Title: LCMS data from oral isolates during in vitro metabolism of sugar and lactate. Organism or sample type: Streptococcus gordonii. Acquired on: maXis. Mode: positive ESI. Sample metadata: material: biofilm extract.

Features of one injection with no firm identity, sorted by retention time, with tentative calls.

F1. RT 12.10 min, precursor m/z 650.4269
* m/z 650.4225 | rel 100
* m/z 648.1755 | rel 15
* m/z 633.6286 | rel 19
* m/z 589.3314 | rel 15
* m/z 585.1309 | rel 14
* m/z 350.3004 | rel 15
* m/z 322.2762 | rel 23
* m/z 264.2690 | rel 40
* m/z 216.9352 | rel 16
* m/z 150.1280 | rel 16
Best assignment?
Small ions: 150.1280 C10H16N+.

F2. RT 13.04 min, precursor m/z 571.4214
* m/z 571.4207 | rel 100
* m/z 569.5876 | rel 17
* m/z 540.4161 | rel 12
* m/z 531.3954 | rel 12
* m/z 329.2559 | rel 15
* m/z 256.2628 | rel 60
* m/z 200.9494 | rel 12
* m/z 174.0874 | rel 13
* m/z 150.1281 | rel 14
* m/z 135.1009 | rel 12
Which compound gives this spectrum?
Small ions: 150.1281 C10H16N+, 135.1009 C6H15O3+.

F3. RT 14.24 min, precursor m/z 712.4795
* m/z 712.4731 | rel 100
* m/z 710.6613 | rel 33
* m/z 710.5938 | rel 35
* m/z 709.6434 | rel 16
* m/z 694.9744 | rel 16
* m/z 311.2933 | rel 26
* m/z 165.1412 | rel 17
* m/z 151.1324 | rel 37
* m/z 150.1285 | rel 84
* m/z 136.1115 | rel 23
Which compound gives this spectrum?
Small ions: 150.1285 C10H16N+.
